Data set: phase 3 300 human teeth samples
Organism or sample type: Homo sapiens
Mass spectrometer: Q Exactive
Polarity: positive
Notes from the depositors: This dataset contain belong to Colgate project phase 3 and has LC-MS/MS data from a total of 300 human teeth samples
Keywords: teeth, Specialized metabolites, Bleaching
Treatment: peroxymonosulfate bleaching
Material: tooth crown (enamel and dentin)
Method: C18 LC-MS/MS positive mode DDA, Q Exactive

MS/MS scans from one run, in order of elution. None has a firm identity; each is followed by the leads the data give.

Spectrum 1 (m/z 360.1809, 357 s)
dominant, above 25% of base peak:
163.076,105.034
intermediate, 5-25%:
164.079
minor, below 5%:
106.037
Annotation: Tentatively Di(propylene glycol) dibenzoate, CC(COCC(C)OC(=O)c1ccccc1)OC(=O)c1ccccc1 (C20H22O5, [M+NH4]+).
Peak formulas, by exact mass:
m/z 105.034 C7H5O+
m/z 163.076 C10H11O2+
Structure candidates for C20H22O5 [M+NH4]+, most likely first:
Di(propylene glycol) dibenzoate, CC(COCC(C)OC(=O)c1ccccc1)OC(=O)c1ccccc1: 0.63
2-(2-benzoyloxypropoxy)propyl benzoate, CC(COC(=O)c1ccccc1)OCC(C)OC(=O)c1ccccc1: 0.14
2-(1-benzoyloxypropan-2-yloxy)propyl benzoate, CC(COC(=O)c1ccccc1)OC(C)COC(=O)c1ccccc1: 0.06
3-(3-benzoyloxypropoxy)propyl benzoate, O=C(OCCCOCCCOC(=O)c1ccccc1)c1ccccc1: 0.04
not listed: 0.13

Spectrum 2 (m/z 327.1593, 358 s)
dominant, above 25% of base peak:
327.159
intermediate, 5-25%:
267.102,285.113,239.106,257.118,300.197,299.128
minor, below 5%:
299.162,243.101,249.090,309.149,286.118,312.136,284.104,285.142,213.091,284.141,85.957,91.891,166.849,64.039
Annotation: Ion C20H23O4+, likely [M+H]+ of C20H22O4; structure open.
Peak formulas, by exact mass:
m/z 213.091 C14H13O2+
m/z 239.106 C16H15O2+ loss of C4H8O2
m/z 257.118 C16H17O3+ loss of C4H6O
m/z 267.102 C17H15O3+ loss of C3H8O
m/z 284.104 C17H16O4+•
m/z 284.141 C18H20O3+•
m/z 285.113 C17H17O4+ loss of C3H6
m/z 299.128 C18H19O4+ loss of C2H4
m/z 309.149 C20H21O3+ loss of H2O
m/z 312.136 C19H20O4+•
m/z 327.159 C20H23O4+ precursor
Structure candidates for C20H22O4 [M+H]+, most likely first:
Uncinatone, CC1=C(C)C2=CC(=O)c3c(O)c4c(c(O)c3C2(C)CC1)OC(C)C4: 0.11
CC(C)c1ccc2c(c1O)C(=O)CC1C3=C(CCC21C)COC3=O: 0.06
5,5-Diisopropyl-2,2'-dimethylbiphenyl-3,3',4,4'-tetrone, CC1=C(C2=C(C)C(=O)C(=O)C(C(C)C)=C2)C=C(C(C)C)C(=O)C1=O: 0.04
CC(C)c1cc2c(c(O)c1O)C=C1C=CC(=O)C(C)(C)C1CC2=O: 0.03
not listed: 0.76

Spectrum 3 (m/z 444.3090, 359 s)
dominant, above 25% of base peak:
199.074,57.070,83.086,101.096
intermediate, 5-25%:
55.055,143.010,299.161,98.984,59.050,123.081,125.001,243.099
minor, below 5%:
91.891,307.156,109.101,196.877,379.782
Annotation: Ion C20H47NO7P+, likely [M+NH4]+ of C20H43O7P; structure open.
Peak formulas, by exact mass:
m/z 55.055 C4H7+
m/z 57.070 C4H9+
m/z 59.050 C3H7O+
m/z 83.086 C6H11+
m/z 98.984 H4O4P+
m/z 101.096 C6H13O+
m/z 109.101 C8H13+
m/z 125.001 C2H6O4P+
m/z 143.010 C2H8O5P+
m/z 199.074 C6H16O5P+
m/z 243.099 C8H20O6P+

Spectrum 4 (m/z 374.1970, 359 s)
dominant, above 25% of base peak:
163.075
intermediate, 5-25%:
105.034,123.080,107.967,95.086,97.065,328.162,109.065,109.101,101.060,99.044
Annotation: Composition C21H28NO5+; not identified further. A better scan would help confirm this.
Peak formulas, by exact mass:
m/z 95.086 C7H11+
m/z 97.065 C6H9O+
m/z 99.044 C5H7O2+
m/z 101.060 C5H9O2+
m/z 105.034 C7H5O+
m/z 109.065 C7H9O+
m/z 109.101 C8H13+
m/z 163.075 C10H11O2+

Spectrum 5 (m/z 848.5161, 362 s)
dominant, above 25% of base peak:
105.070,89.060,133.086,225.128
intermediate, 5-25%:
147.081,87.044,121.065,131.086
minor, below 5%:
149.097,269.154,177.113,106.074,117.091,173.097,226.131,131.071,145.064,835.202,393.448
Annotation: Ion C46H74NO13+, likely [M+NH4]+ of C46H70O13; structure open.
Peak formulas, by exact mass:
m/z 87.044 C4H7O2+
m/z 105.070 C8H9+
m/z 121.065 C8H9O+
m/z 131.086 C10H11+
m/z 147.081 C10H11O+
m/z 225.128 C16H17O+
Structure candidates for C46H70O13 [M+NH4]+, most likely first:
CC(OCCOCCOCCOCCOCCOCCOCCOCCOCCOCCOCCOCCOc1ccc(C(C)c2ccccc2)cc1)c1ccccc1 (in silico): 0.11
not listed: 0.89

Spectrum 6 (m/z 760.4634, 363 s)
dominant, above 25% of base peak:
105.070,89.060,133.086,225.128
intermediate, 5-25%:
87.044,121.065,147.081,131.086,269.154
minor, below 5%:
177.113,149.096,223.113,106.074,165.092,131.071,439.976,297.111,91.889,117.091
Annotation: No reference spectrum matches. No confident formula. By mass alone: 133.086 C6H13O3+, 131.086 C10H11+, 121.065 C8H9O+, 105.070 C8H9+, 89.060 C4H9O2+, 87.044 C4H7O2+.

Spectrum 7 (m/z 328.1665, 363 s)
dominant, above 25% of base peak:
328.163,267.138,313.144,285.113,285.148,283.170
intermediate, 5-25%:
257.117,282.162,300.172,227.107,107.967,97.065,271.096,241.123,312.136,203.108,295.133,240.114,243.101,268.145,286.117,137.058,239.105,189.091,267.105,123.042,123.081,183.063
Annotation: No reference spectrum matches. No confident formula. Mass differences fit CO to 300.172, CH2O2 to 282.162, C2H4O2 to 268.145. By mass alone: 97.065 C6H9O+.

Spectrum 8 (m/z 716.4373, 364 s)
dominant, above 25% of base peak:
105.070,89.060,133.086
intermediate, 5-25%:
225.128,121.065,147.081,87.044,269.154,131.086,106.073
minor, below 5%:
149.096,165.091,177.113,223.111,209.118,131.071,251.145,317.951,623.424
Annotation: Tentative composition C40H62NO10+.
Peak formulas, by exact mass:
m/z 87.044 C4H7O2+
m/z 105.070 C8H9+
m/z 121.065 C8H9O+
m/z 131.086 C10H11+
m/z 147.081 C10H11O+
m/z 149.096 C10H13O+
m/z 165.091 C10H13O2+
m/z 225.128 C16H17O+
m/z 269.154 C18H21O2+

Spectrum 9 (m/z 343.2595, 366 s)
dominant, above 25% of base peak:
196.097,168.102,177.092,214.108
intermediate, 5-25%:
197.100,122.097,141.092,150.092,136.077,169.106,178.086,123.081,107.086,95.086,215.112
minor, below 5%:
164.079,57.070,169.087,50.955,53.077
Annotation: Ion C18H35N2O4+, likely [M+NH4]+ of C18H31NO4; structure open.
Peak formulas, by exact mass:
m/z 95.086 C7H11+
m/z 107.086 C8H11+
m/z 122.097 C8H12N+
m/z 136.077 C8H10NO+
m/z 141.092 C8H13O2+
m/z 150.092 C9H12NO+
m/z 168.102 C9H14NO2+
m/z 177.092 C11H13O2+
m/z 178.086 C10H12NO2+
m/z 214.108 C10H16NO4+

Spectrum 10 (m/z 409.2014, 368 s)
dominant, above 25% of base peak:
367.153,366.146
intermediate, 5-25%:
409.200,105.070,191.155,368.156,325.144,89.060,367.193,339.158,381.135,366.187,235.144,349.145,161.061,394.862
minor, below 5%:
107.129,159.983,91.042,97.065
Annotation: Tentative composition C25H29O5+.

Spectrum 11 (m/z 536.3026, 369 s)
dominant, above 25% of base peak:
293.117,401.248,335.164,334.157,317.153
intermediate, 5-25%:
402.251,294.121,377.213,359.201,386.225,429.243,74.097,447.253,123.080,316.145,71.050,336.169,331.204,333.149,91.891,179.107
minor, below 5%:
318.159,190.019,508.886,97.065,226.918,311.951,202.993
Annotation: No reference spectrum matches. No confident formula. By mass alone: 74.097 C4H12N+, 71.050 C4H7O+.

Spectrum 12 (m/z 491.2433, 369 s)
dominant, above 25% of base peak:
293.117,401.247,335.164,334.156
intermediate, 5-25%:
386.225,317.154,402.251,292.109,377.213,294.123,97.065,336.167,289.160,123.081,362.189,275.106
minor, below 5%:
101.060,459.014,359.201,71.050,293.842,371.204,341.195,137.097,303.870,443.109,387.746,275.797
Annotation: Tentative composition C30H35O6+.
Peak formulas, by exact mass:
m/z 71.050 C4H7O+
m/z 97.065 C6H9O+
m/z 101.060 C5H9O2+
m/z 137.097 C9H13O+
m/z 275.106 C19H15O2+
m/z 289.160 C21H21O+
m/z 293.117 C19H17O3+
m/z 317.154 C22H21O2+
m/z 334.156 C22H22O3+•
m/z 335.164 C22H23O3+
m/z 359.201 C25H27O2+
m/z 386.225 C27H30O2+•
m/z 401.247 C28H33O2+ loss of C2H2O4

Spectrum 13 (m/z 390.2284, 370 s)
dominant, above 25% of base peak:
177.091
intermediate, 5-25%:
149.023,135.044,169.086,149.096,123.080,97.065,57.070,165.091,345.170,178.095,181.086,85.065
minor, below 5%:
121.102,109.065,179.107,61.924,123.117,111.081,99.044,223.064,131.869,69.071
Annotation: Tentative composition C22H32NO5+.
Peak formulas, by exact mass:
m/z 57.070 C4H9+
m/z 85.065 C5H9O+
m/z 97.065 C6H9O+
m/z 99.044 C5H7O2+
m/z 109.065 C7H9O+
m/z 111.081 C7H11O+
m/z 121.102 C9H13+
m/z 123.117 C9H15+
m/z 135.044 C8H7O2+
m/z 149.023 C8H5O3+
m/z 149.096 C10H13O+
m/z 165.091 C10H13O2+
m/z 169.086 C9H13O3+
m/z 177.091 C11H13O2+
m/z 179.107 C11H15O2+
m/z 181.086 C10H13O3+
m/z 345.170 C20H25O5+ loss of C2H7N
Structure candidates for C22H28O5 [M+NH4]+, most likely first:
Pyrethrin II, C=CC=CCC1=C(C)C(OC(=O)C2C(C=C(C)C(=O)OC)C2(C)C)CC1=O: 0.14
not listed: 0.86

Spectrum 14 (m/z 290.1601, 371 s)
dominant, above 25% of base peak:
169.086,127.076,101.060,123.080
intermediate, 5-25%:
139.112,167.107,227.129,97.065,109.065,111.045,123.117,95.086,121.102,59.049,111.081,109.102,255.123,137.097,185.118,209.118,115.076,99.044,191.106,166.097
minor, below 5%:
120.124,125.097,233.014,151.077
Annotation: Ion C13H24NO6+, likely [M+NH4]+ of C13H20O6; structure open.
Peak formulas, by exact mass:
m/z 59.049 C3H7O+
m/z 95.086 C7H11+
m/z 97.065 C6H9O+
m/z 99.044 C5H7O2+
m/z 101.060 C5H9O2+
m/z 109.065 C7H9O+
m/z 109.102 C8H13+
m/z 111.045 C6H7O2+
m/z 111.081 C7H11O+
m/z 115.076 C6H11O2+
m/z 121.102 C9H13+
m/z 123.117 C9H15+
m/z 125.097 C8H13O+
m/z 127.076 C7H11O2+
m/z 137.097 C9H13O+
m/z 139.112 C9H15O+
m/z 167.107 C10H15O2+
m/z 169.086 C9H13O3+
m/z 185.118 C10H17O3+
m/z 191.106 C12H15O2+ loss of CH9NO4
m/z 209.118 C12H17O3+ loss of CH7NO3
m/z 227.129 C12H19O4+ loss of CH5NO2
m/z 255.123 C13H19O5+ loss of H2O + NH3
Structure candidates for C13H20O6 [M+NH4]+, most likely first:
6,8-dioxotridecanedioic acid, O=C(O)CCCCC(=O)CC(=O)CCCCC(=O)O: 0.05
CCC1CC(=O)OC(C)CC(=O)OC(C)CC(=O)O1: 0.03
CC(C)(CC(=O)CC(=O)CC(C)(C)C(=O)O)C(=O)O (in silico): 0.03
not listed: 0.89

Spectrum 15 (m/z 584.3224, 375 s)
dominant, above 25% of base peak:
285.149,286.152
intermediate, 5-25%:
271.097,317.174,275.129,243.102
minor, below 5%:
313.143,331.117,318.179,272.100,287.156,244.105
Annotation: Tentative composition C33H46NO8+.
Peak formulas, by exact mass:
m/z 243.102 C15H15O3+
m/z 271.097 C16H15O4+
m/z 275.129 C16H19O4+
m/z 285.149 C18H21O3+

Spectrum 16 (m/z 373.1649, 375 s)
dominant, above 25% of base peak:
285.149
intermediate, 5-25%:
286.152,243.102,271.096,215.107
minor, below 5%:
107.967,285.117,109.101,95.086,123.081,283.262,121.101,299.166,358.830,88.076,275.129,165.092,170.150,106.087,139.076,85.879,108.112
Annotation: Tentative composition C21H25O6+.
Peak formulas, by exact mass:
m/z 109.101 C8H13+
m/z 215.107 C14H15O2+
m/z 243.102 C15H15O3+
m/z 285.149 C18H21O3+ loss of C3H4O3

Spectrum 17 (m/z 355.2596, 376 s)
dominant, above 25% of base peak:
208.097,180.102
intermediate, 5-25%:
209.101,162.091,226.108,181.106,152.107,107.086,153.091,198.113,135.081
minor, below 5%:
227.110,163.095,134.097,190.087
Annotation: Ion C19H35N2O4+, likely [M+NH4]+ of C19H31NO4; structure open. Some main peaks are unassigned, so the spectrum may be mixed.

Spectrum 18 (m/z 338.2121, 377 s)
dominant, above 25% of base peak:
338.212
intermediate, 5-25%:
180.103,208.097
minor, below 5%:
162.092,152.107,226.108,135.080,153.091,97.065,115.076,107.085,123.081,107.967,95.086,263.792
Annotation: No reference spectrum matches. No confident formula. By mass alone: 152.107 C9H14NO+, 135.080 C9H11O+, 115.076 C6H11O2+, 97.065 C6H9O+, 95.086 C7H11+.

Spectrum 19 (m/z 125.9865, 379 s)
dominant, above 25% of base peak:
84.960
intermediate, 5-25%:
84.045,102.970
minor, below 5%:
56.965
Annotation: Probably not a sample metabolite as such: calcium adduct ion, CaC3H4NO2+.
